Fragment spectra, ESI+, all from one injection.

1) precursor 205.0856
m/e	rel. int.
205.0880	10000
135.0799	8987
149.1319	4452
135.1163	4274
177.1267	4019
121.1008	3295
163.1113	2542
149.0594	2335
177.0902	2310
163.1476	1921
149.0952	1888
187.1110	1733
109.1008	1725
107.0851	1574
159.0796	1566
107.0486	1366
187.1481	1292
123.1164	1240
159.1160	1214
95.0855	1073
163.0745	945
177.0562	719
The ion is C12H13O3+. Retention time: 1181 s.

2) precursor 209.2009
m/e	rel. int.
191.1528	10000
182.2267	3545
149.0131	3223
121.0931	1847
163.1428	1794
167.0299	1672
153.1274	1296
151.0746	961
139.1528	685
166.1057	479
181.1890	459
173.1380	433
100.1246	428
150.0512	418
Tentative composition C13H25N2+. This scan alone may not settle the call. Some main peaks are unassigned, so the spectrum may be mixed. Retention time: 1128 s.

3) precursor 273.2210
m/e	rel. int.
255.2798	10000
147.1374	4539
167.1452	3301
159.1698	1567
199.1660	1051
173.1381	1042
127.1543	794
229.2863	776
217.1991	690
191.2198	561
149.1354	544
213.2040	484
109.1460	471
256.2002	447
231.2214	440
The ion is C19H29O+. This scan alone may not settle the call. Some main peaks are unassigned, so the spectrum may be mixed. Retention time: 1166 s.

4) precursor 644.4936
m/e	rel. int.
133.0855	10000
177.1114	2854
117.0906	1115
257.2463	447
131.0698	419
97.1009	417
[M+NH4]+ of C32H66O11; a weak lead is CCCCCCCCCCCCOCCOCCOCCOCCOCCOCCOCCOCCOCCOCCO or something close to it. Confidence 0.53. Retention time: 1135 s.
Structure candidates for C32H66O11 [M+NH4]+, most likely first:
CCCCCCCCCCCCOCCOCCOCCOCCOCCOCCOCCOCCOCCOCCO: 40%
something else: 60%

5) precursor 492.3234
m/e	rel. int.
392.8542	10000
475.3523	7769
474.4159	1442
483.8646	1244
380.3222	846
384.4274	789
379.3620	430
Tentative composition C28H47NO4P+. This ion alone may not settle the call. Some main peaks are unassigned, so the spectrum may be mixed. Retention time: 1142 s.

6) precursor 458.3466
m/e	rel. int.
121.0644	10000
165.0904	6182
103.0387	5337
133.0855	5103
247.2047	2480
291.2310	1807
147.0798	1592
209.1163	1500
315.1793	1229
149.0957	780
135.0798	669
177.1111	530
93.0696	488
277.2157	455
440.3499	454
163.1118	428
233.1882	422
[M+NH4]+ of C25H44O6; a weak lead is CCCCCCC(C)(C)c1ccc(OCCOCCOCCOCCOCCO)cc1 or something close to it. Class: Benzene and substituted derivatives. Confidence 0.51. Retention time: 1151 s.
Structure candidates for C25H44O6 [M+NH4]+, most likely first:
CCCCCCC(C)(C)c1ccc(OCCOCCOCCOCCOCCO)cc1: 22%
CCCCCCCCCc1ccc(OCCOCCOCCOCCOCCO)cc1: 16%
something else: 62%

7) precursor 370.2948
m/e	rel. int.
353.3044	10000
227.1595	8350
The ion is C21H40NO4+. This scan alone may not settle the call. Some main peaks are unassigned, so the spectrum may be mixed. Retention time: 1151 s.

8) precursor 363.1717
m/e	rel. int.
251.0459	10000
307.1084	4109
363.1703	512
Tentative composition C20H28O4P+. Confidence 0.54. Retention time: 1178 s.
Structure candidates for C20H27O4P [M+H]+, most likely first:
bis(4-tert-butylphenyl) hydrogen phosphate, CC(C)(C)c1ccc(OP(=O)(O)Oc2ccc(C(C)(C)C)cc2)cc1: 23%
bis(2-tert-butylphenyl) hydrogen phosphate, CC(C)(C)c1ccccc1OP(=O)(O)Oc1ccccc1C(C)(C)C: 8%
something else: 69%

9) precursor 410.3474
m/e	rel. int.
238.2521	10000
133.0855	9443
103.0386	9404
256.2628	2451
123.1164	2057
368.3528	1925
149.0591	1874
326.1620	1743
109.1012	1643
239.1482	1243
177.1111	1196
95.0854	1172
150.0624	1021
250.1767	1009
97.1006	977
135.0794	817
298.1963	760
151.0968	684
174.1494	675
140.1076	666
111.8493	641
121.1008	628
Small ions: 174.1494 C9H20NO2+, 140.1076 C8H14NO+, 123.1164 C9H15+, 121.1008 C9H13+, 109.1012 C8H13+, 103.0386 C4H7O3+, 97.1006 C7H13+, 95.0854 C7H11+. Retention time: 1099 s.

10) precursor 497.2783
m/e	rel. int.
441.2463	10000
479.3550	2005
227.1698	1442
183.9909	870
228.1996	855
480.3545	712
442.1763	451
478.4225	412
Tentative composition C28H43NaO4P+. This ion alone may not settle the call. Retention time: 1167 s.

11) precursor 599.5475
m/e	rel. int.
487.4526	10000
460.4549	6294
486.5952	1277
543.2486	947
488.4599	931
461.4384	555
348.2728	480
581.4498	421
The ion is C35H67N8+. This scan alone may not settle the call. Retention time: 1126 s.

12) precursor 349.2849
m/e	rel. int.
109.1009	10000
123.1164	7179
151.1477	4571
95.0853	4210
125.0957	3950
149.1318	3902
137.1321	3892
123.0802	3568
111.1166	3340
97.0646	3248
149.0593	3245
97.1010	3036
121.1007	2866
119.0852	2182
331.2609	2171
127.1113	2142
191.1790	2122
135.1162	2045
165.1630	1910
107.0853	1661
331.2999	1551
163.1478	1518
Ranked ion formulas (unconfirmed): C21H37N2O2+ (score 0.30, explains 96%). Small ions: 151.1477 C11H19+, 149.1318 C11H17+, 137.1321 C10H17+, 123.1164 C9H15+, 111.1166 C8H15+, 109.1009 C8H13+, 97.1010 C7H13+, 95.0853 C7H11+. Retention time: 1172 s.

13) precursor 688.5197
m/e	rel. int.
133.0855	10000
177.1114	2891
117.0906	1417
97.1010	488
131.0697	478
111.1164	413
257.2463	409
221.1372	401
[M+NH4]+ of C34H70O12; a weak lead is CCCCCCCCCCCCOCCOCCOCCOCCOCCOCCOCCOCCOCCOCCOCCO or something close to it. Confidence 0.53. Retention time: 1123 s.
Structure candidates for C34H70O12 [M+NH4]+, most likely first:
CCCCCCCCCCCCOCCOCCOCCOCCOCCOCCOCCOCCOCCOCCOCCO: 40%
something else: 60%

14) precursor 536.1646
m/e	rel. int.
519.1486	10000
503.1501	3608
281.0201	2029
Reads as siloxane background ion. This scan alone may not settle the call. Confidence 0.93. Retention time: 1176 s.

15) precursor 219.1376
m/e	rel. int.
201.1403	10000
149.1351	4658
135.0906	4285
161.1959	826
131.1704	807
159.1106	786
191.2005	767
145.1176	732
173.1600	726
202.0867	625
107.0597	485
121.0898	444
Tentative composition C14H19O2+. This scan alone may not settle the call. Some main peaks are unassigned, so the spectrum may be mixed. Retention time: 1108 s.

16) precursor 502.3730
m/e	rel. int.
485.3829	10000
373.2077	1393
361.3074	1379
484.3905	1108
The ion is C27H52NO7+. This scan alone may not settle the call. Some main peaks are unassigned, so the spectrum may be mixed. Retention time: 1125 s.

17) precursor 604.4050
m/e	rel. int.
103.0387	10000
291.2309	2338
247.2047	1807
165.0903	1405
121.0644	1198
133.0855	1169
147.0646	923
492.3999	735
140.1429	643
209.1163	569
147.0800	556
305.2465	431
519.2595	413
[M+NH4]+ of C31H54O10; a weak lead is CCCCCCCCCc1ccc(OCCOCCOCCOCCOCCOCCOCCOCC(=O)O)cc1 or something close to it. Confidence 0.52. Retention time: 1176 s.
Structure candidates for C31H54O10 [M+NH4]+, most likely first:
CCCCCCCCCc1ccc(OCCOCCOCCOCCOCCOCCOCCOCC(=O)O)cc1: 38%
CCC(C)CCC(CC)c1ccc(OCCOCCOCCOCCOCCOCCOCCOCC(=O)O)cc1: 6%
something else: 56%

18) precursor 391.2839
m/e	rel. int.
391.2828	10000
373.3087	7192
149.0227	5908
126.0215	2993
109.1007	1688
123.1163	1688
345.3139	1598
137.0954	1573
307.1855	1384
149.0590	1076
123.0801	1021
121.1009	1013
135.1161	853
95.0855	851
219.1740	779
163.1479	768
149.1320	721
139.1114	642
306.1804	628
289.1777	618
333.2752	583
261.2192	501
Tentative composition C24H39O4+. Confidence 0.86. Retention time: 1113 s.

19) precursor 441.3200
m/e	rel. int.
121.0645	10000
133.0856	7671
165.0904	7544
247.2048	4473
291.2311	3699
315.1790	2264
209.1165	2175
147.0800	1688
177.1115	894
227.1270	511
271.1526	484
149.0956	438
[M+H]+ of C25H44O6; a weak lead is CCCCCCCCCc1ccc(OCCOCCOCCOCCOCCO)cc1 or something close to it. Confidence 0.52. Retention time: 1116 s.
Structure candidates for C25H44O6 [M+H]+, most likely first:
CCCCCCCCCc1ccc(OCCOCCOCCOCCOCCO)cc1: 13%
CCCCCCC(C)(C)c1ccc(OCCOCCOCCOCCOCCO)cc1: 9%
CCC(C)CCC(CC)c1ccc(OCCOCCOCCOCCOCCO)cc1: 4%
something else: 74%

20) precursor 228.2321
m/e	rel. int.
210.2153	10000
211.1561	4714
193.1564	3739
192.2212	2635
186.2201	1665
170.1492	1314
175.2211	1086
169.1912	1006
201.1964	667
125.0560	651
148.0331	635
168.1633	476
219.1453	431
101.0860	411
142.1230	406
Tentative composition C14H30NO+. Retention time: 1145 s.

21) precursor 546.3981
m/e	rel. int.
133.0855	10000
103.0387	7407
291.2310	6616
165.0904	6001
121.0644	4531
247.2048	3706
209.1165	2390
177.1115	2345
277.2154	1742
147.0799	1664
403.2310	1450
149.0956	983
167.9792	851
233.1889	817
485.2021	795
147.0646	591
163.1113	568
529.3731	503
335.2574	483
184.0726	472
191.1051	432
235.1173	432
[M+NH4]+ of C29H52O8; a weak lead is CCCCCCCCCc1ccc(OCCOCCOCCOCCOCCOCCOCCO)cc1 or something close to it. Confidence 0.51. Retention time: 1102 s.
Structure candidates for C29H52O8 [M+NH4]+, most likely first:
CCCCCCCCCc1ccc(OCCOCCOCCOCCOCCOCCOCCO)cc1: 11%
CCCCCCC(C)(C)c1ccc(OCCOCCOCCOCCOCCOCCOCCO)cc1: 11%
something else: 78%

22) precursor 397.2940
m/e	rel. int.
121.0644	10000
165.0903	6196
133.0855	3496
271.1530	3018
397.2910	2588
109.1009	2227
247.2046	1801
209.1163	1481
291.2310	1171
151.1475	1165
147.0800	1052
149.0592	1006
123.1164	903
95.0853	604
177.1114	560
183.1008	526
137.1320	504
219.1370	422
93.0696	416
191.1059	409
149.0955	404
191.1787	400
[M+H]+ of C23H40O5; a weak lead is nonoxynol 4, CCCCCCCCCc1ccc(OCCOCCOCCOCCO)cc1 or something close to it. Confidence 0.51. Retention time: 1131 s.

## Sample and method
Organism or sample type: Homo sapiens
Instrument: LTQ Orbitrap Velos
Study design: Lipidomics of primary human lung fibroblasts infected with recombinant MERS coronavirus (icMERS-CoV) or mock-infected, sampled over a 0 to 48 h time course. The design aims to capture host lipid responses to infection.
Run details: material: primary lung fibroblasts; time: 0 h; treatment: mock infection (control); method: lipidomics LC-MS/MS, HSST3 column, positive mode
Dataset: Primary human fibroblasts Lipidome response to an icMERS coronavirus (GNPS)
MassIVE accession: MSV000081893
